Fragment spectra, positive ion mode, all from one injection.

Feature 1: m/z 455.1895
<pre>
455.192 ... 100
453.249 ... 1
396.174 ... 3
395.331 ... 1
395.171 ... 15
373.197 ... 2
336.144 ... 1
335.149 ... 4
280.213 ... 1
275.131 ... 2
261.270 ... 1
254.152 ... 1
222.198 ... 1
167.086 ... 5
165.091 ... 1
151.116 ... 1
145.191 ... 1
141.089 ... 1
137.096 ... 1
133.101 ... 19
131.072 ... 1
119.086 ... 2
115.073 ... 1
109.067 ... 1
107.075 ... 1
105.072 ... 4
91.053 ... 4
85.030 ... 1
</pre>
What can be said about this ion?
Fragments with one fitting formula: 167.086 C13H11+, 133.101 C10H13+, 119.086 C9H11+. No formula scored well. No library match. Elutes at 354 s.

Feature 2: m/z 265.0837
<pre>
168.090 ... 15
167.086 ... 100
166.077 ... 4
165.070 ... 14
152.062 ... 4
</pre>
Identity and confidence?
Fragments with one fitting formula: 167.086 C13H11+. Ranked ion formulas (unconfirmed): C15H14NaO3+ 0.13. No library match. Elutes at 354 s.

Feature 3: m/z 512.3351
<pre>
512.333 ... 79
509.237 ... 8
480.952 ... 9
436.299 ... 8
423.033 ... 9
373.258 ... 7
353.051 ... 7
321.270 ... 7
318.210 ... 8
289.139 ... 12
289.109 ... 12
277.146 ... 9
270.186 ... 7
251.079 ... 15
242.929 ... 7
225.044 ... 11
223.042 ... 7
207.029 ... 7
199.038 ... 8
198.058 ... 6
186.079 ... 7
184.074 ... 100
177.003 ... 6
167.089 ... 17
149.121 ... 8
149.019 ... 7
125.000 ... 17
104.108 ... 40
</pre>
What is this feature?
C24H51NO8P+; most likely C24H50NO8P as [M+H]+. No structure assigned. Class: Glycerophospholipids. Confidence 0.78. Elutes at 356 s.
Assigned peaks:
- 125.000: C2H6O4P+
- 184.074: C5H15NO4P+
- 270.186: C18H24NO+
- 512.333: precursor

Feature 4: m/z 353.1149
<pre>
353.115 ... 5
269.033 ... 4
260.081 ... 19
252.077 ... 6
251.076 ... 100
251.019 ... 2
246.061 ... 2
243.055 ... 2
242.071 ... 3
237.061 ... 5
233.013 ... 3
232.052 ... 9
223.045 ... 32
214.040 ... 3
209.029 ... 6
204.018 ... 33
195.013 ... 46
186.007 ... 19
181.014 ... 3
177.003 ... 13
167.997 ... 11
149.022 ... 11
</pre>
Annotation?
Reads as calcium adduct ion (CaC16H22N2O3Na+). Confidence 0.59. Elutes at 357 s.

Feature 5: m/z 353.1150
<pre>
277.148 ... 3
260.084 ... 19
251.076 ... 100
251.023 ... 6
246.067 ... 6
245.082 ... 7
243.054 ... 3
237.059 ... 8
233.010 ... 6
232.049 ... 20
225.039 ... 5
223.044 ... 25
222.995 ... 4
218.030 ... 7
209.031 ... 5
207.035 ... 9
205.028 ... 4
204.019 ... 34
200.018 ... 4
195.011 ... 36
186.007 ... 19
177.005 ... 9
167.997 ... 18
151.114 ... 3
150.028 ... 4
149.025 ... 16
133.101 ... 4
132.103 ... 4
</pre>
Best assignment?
Reads as calcium adduct ion (CaC16H22N2O3Na+). Confidence 0.59. Elutes at 359 s.

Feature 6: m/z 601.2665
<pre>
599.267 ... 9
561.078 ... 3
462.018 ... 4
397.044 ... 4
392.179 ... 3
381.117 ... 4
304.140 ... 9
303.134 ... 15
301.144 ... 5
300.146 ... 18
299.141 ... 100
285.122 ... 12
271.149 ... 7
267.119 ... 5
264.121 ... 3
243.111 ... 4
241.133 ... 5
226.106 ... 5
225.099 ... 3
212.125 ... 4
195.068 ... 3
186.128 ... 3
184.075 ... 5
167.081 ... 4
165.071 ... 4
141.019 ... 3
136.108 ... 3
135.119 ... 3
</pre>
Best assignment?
Ion formula probably C33H37N4O7+. Elutes at 359 s.

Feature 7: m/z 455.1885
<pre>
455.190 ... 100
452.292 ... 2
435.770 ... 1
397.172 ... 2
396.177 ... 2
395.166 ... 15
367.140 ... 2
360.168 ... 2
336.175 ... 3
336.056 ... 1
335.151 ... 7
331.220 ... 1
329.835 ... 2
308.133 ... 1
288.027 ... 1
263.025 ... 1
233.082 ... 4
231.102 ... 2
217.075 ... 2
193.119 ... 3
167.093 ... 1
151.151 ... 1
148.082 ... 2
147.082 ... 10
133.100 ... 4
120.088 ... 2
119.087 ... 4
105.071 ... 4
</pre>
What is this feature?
Neutral losses: C2H4O2 to 395.166. Fragments with one fitting formula: 167.093 C7H11N4O+. No formula scored well. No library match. Elutes at 360 s.

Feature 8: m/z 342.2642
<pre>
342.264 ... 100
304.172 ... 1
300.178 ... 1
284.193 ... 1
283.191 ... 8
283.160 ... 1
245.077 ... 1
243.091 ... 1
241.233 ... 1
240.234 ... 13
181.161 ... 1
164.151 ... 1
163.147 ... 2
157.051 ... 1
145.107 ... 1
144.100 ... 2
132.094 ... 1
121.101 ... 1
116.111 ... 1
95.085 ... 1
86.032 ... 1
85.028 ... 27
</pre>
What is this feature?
Composition C19H36NO4+; not identified further. A better scan would help confirm this. Confidence 0.97. Elutes at 361 s.
Assigned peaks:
- 85.028: C4H5O2+
- 163.147: C12H19+
- 283.191: C16H27O4+ loss of C3H9N
- 342.264: precursor

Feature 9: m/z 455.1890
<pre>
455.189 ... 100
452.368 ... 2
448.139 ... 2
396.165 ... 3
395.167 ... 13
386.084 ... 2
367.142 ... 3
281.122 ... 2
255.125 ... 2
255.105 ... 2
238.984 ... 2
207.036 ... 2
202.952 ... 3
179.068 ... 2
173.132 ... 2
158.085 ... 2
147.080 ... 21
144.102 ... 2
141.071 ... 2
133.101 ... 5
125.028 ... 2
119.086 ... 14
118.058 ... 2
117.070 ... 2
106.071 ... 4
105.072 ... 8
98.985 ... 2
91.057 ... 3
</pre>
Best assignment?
Ion formula probably C20H32NaO10+. Confidence 0.53. Elutes at 361 s.
Assigned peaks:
- 117.070: C9H9+
- 119.086: C9H11+
- 133.101: C10H13+
- 141.071: C11H9+
- 147.080: C10H11O+
- 173.132: C13H17+
- 179.068: C8H12NaO3+
- 395.167: C18H28NaO8+ loss of C2H4O2
- 455.189: precursor

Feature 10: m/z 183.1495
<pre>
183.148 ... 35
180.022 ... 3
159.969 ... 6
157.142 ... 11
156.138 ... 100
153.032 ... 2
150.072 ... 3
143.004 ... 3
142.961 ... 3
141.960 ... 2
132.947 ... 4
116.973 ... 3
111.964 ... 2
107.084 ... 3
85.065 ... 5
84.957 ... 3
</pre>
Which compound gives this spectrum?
C10H19N2O+; most likely C10H18N2O as [M+H]+. No structure assigned. A better scan would help confirm this. Confidence 0.91. Elutes at 362 s.
Assigned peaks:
- 85.065: C5H9O+ loss of C5H10N2
- 156.138: C9H18NO+ loss of HCN
- 183.148: precursor

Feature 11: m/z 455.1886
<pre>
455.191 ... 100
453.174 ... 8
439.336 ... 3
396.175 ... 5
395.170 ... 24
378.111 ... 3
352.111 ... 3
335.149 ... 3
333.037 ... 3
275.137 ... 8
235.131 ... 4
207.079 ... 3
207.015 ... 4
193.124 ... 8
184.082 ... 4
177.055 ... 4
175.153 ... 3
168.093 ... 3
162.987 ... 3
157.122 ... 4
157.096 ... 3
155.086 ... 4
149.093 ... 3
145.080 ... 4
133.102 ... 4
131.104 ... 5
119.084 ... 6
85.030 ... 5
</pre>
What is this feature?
Fragments with one fitting formula: 157.122 C9H17O2+, 155.086 C12H11+. No formula scored well. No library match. Elutes at 362 s.

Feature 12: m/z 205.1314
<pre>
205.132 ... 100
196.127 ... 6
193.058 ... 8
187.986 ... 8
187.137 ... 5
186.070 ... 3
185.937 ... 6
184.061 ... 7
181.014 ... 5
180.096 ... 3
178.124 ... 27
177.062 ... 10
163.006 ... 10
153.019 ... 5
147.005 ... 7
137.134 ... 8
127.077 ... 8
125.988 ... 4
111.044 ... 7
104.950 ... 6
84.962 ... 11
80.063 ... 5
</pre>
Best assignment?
Composition C10H18N2NaO+; not identified further. Another ion of the same compound would help confirm this. Elutes at 363 s.

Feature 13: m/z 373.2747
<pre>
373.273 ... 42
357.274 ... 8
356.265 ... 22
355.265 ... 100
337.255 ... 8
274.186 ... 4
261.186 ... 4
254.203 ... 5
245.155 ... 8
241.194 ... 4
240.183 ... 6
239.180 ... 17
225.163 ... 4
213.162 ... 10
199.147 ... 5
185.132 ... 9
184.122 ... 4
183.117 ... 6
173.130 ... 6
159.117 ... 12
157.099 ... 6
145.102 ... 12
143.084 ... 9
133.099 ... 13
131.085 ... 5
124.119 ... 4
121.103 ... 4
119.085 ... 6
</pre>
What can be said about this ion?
Composition C24H37O3+; not identified further. Elutes at 364 s.

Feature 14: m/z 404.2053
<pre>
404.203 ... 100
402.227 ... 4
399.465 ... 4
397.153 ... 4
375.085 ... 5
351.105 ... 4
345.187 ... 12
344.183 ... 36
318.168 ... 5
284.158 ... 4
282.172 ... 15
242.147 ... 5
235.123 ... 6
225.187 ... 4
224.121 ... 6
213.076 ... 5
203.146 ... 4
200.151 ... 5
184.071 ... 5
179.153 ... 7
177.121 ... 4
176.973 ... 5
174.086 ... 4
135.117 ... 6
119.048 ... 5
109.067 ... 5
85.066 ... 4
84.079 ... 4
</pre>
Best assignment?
Ion formula probably C20H31NNaO6+. A better scan would help confirm this. Elutes at 365 s.

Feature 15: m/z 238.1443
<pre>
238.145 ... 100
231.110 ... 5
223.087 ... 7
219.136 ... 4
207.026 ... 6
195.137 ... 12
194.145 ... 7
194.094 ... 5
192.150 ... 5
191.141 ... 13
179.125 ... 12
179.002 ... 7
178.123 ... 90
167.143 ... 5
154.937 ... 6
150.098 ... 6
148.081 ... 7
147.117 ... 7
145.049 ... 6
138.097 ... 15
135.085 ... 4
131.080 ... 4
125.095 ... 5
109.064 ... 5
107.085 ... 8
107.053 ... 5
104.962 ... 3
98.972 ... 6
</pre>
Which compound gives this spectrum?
Ion formula probably C13H20NO3+. This spectrum alone may not be enough to confirm it. Confidence 0.61. Elutes at 366 s.
Assigned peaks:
- 107.085: C8H11+
- 147.117: C11H15+ loss of C2H5NO3
- 167.143: C11H19O+ loss of C2HNO2
- 178.123: C11H16NO+ loss of C2H4O2
- 238.145: precursor

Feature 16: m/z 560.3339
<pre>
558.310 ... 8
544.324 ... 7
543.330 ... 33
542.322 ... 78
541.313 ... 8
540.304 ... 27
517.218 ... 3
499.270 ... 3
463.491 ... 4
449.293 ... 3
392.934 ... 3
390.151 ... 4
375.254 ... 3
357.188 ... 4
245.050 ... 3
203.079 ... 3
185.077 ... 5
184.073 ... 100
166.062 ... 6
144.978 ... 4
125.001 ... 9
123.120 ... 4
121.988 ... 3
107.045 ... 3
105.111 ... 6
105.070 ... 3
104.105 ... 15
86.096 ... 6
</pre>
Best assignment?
Composition C28H51NO8P+; not identified further. A better scan would help confirm this. Elutes at 367 s.

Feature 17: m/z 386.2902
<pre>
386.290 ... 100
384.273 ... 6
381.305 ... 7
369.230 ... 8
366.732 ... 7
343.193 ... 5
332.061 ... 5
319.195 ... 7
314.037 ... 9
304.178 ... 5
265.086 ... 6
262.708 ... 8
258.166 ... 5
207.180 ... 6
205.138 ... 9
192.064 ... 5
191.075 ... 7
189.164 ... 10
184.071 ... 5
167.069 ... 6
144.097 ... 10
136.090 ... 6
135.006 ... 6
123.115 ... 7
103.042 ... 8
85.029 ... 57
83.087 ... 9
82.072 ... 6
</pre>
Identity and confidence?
Ion formula probably C21H40NO5+. Elutes at 367 s.

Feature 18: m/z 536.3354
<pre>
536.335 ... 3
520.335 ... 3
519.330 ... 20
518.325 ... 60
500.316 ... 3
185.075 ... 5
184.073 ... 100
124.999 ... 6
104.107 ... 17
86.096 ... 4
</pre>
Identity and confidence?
C26H51NO8P+; most likely C26H50NO8P as [M+H]+. No structure assigned. Confidence 0.81. Elutes at 369 s.
Assigned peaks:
- 86.096: C5H12N+
- 104.107: C5H14NO+
- 124.999: C2H6O4P+
- 184.073: C5H15NO4P+
- 518.325: C26H49NO7P+ loss of H2O
- 536.335: precursor

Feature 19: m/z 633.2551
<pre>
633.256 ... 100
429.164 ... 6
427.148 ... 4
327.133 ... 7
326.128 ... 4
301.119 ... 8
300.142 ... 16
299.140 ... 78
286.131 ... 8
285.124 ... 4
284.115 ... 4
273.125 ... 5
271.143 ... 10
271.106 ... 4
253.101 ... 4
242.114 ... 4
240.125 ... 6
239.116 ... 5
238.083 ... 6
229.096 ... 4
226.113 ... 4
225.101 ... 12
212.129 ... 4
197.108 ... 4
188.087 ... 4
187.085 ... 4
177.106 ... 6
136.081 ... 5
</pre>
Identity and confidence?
Ion formula probably C33H37N4O9+. This spectrum alone may not be enough to confirm it. Confidence 0.77. Elutes at 370 s.
Assigned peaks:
- 212.129: C11H18NO3+
- 225.101: C11H15NO4+•
- 238.083: C10H12N3O4+
- 242.114: C10H16N3O4+
- 253.101: C20H13+
- 271.143: C13H21NO5+•
- 285.124: C16H17N2O3+
- 286.131: C16H18N2O3+•
- 299.140: C17H19N2O3+
- 301.119: C16H17N2O4+
- 633.256: precursor

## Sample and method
Sample origin: Homo sapiens
Instrument: maXis 4G
Study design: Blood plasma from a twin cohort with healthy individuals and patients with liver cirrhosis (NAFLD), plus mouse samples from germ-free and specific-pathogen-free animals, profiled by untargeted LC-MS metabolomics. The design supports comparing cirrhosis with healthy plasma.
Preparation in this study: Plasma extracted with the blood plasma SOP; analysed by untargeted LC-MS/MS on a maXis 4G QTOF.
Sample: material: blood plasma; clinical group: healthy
Data set: Nobel twin study blood plasma
Tags: blood, serum, twins, NAFLD, Cirrhosis
MassIVE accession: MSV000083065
